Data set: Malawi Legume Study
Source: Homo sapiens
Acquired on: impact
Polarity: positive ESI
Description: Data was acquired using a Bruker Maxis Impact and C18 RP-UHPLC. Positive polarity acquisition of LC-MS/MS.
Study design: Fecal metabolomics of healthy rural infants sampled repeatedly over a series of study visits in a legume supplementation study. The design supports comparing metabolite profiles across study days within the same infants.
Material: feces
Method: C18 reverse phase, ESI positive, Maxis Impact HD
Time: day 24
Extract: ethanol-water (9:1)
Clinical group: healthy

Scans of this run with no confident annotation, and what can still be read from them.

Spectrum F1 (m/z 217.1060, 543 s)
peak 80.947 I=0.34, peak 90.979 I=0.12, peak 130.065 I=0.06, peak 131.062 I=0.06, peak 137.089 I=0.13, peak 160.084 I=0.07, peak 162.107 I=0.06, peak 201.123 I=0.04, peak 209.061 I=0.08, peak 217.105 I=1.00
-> Reads as inorganic or metal-containing ion. A better scan would help confirm this. (p = 0.56)

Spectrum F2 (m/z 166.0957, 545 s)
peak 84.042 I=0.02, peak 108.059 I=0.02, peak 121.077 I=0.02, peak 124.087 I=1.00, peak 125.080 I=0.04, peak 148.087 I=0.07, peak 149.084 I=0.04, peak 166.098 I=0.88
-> Likely formula C8H11N3O ([M+H]+, ion C8H12N3O+). (p = 0.89).
Candidates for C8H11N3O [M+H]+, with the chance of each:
CC(=O)Nc1ccc(C)c(N)n1 (in silico): 0.08
CC(=O)Nc1cc(C)cc(N)n1 (in silico): 0.04
CC(=O)Nc1nc(N)ccc1C (in silico): 0.03
other: 0.85

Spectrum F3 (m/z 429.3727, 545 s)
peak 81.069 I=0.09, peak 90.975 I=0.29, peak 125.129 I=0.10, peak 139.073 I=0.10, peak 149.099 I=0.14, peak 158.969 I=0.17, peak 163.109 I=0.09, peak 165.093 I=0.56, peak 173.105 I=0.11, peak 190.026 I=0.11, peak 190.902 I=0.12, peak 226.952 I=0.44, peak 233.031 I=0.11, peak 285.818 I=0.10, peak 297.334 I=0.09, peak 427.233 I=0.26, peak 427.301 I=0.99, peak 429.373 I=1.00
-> Ion formula probably C29H49O2+. Some main peaks are unassigned, so the spectrum may be mixed.

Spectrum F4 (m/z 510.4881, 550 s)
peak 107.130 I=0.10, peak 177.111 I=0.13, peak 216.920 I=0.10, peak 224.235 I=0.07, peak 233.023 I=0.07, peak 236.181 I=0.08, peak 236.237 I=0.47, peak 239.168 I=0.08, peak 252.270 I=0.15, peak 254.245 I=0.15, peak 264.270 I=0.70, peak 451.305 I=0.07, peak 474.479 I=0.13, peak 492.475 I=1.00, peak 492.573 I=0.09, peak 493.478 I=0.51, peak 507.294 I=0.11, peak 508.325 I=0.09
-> Likely formula C32H63NO3 ([M+H]+, ion C32H64NO3+). Class: Sphingolipids. (p = 0.90)

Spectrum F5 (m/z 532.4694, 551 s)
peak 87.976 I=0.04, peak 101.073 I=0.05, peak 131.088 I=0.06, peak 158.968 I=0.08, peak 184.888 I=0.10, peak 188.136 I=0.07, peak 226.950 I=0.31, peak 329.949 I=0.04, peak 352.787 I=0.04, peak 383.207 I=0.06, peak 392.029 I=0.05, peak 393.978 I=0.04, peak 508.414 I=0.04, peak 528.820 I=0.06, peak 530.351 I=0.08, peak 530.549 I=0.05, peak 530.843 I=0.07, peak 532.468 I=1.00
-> The ion is C32H63NNaO3+. This ion alone may not settle the call.

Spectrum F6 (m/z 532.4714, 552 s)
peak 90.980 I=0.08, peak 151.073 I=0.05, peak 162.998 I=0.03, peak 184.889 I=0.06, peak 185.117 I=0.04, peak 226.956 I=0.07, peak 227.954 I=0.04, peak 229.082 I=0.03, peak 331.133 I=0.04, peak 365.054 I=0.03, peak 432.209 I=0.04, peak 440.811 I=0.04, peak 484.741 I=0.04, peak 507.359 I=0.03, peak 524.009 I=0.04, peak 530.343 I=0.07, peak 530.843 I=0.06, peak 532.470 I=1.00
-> The ion is C32H63NNaO3+. This ion alone may not settle the call.

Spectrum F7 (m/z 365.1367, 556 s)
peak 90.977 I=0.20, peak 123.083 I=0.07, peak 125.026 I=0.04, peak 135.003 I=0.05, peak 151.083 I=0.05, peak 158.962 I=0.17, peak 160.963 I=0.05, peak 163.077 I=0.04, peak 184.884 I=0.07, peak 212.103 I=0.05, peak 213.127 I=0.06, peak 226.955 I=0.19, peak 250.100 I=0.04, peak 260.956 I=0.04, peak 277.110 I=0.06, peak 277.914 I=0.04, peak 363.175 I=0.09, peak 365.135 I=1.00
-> Ion formula probably C20H22NaO5+. A better scan would help confirm this.

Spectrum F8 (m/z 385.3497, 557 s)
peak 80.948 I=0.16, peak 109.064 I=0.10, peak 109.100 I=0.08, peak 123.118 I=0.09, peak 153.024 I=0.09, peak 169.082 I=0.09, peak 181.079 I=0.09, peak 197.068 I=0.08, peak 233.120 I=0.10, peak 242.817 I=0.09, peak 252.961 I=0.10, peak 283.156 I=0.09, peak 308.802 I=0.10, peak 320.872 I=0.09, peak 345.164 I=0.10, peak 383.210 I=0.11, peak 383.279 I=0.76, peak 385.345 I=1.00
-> The ion is C27H45O+. A better scan would help confirm this.

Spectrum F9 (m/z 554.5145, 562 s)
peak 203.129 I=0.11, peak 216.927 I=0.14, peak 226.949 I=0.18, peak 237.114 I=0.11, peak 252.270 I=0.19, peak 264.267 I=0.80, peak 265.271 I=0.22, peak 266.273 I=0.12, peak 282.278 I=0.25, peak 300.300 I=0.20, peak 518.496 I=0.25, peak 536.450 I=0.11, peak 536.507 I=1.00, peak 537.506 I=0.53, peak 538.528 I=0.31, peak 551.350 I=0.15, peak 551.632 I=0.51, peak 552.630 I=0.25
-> Main product ions: 536.507 C34H66NO3+, 518.496 C34H64NO2+, 282.278 C18H36NO+, 264.267 C18H34N+, 252.270 C17H34N+, 203.129 C10H19O4+. Likely formula C34H67NO4 ([M+H]+, ion C34H68NO4+).

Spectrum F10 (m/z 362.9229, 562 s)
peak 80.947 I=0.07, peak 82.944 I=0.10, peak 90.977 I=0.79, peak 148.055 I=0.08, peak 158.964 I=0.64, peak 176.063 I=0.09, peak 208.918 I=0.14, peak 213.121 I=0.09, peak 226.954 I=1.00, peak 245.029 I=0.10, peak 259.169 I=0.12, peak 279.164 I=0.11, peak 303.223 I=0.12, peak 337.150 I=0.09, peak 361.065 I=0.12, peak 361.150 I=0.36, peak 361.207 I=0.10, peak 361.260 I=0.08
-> Reads as inorganic or metal-containing ion. (p = 0.80)

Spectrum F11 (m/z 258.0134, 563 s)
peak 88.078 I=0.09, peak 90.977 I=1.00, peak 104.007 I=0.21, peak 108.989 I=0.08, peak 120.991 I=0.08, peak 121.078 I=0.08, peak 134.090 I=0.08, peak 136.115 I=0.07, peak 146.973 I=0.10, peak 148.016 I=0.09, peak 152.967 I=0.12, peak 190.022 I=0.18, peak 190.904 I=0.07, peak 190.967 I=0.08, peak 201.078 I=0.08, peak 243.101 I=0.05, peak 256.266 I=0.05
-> Reads as inorganic or metal-containing ion. (p = 0.80)

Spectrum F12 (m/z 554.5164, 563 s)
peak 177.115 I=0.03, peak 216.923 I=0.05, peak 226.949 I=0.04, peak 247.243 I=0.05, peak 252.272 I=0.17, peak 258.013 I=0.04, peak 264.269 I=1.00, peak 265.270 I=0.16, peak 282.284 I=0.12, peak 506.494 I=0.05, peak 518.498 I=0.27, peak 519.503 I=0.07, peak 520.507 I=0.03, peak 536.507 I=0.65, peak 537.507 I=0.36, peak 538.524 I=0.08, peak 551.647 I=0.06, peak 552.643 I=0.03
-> Likely formula C34H67NO4 ([M+H]+, ion C34H68NO4+). A better scan would help confirm this. (p = 0.80)

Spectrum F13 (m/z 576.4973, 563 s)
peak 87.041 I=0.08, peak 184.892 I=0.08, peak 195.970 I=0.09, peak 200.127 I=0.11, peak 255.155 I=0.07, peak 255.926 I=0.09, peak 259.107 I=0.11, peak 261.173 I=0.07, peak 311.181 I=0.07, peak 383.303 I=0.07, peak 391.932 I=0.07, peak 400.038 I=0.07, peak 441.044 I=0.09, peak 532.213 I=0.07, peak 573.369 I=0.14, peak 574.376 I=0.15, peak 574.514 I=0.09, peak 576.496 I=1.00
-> The ion is C34H67NNaO4+. This ion alone may not settle the call.

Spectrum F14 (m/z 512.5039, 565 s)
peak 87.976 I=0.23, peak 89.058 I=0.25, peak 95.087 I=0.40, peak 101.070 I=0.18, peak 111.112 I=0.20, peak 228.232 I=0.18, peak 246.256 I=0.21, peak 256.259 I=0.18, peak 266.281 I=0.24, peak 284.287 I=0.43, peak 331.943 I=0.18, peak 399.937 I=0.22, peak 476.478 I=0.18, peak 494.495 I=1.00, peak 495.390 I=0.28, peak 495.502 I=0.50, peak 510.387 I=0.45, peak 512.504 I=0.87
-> The ion is C32H66NO3+. Some main peaks are unassigned, so the spectrum may be mixed.

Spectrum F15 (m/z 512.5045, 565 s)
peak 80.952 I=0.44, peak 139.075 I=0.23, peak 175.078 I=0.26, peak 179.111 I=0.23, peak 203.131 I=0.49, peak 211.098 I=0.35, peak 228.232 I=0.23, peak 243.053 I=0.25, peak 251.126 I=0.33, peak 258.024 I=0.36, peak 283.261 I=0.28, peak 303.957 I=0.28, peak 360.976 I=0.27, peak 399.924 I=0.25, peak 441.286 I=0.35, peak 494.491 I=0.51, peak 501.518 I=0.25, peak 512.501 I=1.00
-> Main product ions: 494.491 C32H64NO2+, 228.232 C14H30NO+, 139.075 C8H11O2+. Ion formula probably C32H66NO3+. Some main peaks are unassigned, so the spectrum may be mixed.

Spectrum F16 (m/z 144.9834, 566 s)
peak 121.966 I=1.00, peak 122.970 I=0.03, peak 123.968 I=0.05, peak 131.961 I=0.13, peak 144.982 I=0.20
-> Ion formula probably C5H2N2NaS+. This spectrum alone may not be enough to confirm it. Some main peaks are unassigned, so the spectrum may be mixed.

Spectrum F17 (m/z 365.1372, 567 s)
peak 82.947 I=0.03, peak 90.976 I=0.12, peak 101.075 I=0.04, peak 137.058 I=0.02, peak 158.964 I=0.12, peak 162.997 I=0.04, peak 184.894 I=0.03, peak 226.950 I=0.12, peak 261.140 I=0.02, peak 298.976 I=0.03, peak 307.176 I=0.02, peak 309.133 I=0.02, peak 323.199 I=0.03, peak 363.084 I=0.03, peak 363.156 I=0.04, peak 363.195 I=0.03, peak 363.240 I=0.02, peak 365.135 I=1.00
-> Ion formula probably C20H22NaO5+. A better scan would help confirm this.

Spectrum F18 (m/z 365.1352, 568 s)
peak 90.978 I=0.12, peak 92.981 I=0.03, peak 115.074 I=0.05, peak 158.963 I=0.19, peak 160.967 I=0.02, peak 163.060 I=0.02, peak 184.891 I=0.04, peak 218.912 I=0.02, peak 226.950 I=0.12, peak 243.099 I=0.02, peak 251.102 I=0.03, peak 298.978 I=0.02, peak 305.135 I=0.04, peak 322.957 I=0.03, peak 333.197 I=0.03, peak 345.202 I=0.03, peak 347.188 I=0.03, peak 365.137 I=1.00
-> Ion formula probably C20H22NaO5+. A better scan would help confirm this.

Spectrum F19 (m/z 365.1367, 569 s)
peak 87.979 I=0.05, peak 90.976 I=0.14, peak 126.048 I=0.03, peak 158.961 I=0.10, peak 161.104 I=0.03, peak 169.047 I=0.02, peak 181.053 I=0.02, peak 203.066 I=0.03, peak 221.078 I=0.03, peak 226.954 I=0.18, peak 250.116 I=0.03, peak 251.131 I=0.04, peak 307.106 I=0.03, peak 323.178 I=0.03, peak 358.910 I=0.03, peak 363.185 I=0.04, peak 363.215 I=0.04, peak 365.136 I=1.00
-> Ion formula probably C20H22NaO5+. A better scan would help confirm this.

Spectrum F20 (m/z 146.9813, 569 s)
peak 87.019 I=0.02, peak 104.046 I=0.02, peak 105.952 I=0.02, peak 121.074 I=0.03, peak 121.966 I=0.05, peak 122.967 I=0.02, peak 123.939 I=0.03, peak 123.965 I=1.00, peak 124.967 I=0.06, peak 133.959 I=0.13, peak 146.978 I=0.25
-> Reads as inorganic or metal-containing ion. (p = 0.80)

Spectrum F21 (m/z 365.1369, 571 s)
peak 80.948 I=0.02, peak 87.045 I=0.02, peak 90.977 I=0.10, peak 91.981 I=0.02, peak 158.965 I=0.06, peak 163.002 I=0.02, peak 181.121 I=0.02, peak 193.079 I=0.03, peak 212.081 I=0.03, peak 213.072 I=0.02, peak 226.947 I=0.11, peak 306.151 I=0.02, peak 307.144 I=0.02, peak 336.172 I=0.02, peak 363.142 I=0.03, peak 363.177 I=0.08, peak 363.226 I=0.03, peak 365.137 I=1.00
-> Ion formula probably C20H22NaO5+. A better scan would help confirm this.

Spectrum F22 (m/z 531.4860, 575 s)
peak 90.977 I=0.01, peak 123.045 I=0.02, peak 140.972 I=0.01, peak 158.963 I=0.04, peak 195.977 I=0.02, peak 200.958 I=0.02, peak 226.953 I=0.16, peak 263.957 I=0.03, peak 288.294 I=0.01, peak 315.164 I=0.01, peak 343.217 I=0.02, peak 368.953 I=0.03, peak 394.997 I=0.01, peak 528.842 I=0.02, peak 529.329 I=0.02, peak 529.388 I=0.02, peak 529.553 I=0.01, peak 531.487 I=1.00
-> The ion is C32H64N2NaO2+. This ion alone may not settle the call.

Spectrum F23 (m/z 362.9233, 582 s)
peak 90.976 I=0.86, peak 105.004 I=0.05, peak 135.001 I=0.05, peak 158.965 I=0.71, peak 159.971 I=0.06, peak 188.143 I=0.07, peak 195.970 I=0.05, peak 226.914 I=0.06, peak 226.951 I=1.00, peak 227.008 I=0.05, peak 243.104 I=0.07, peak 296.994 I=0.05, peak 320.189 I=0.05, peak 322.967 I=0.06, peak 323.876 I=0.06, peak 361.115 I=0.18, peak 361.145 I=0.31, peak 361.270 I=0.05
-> Reads as inorganic or metal-containing ion. (p = 0.80)

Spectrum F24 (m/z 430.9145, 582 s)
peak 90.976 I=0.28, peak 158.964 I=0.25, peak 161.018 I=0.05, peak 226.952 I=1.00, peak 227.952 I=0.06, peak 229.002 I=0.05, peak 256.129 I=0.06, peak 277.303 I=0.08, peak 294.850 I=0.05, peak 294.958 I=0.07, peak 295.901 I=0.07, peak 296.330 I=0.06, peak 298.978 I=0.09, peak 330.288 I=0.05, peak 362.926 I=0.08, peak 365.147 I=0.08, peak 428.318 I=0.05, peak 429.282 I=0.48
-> Reads as inorganic or metal-containing ion. A better scan would help confirm this. (p = 0.73)

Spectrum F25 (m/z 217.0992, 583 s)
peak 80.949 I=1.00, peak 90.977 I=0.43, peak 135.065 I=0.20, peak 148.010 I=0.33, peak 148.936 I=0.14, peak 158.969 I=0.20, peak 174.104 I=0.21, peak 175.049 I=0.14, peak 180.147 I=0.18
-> Reads as inorganic or metal-containing ion. A better scan would help confirm this. (p = 0.70)
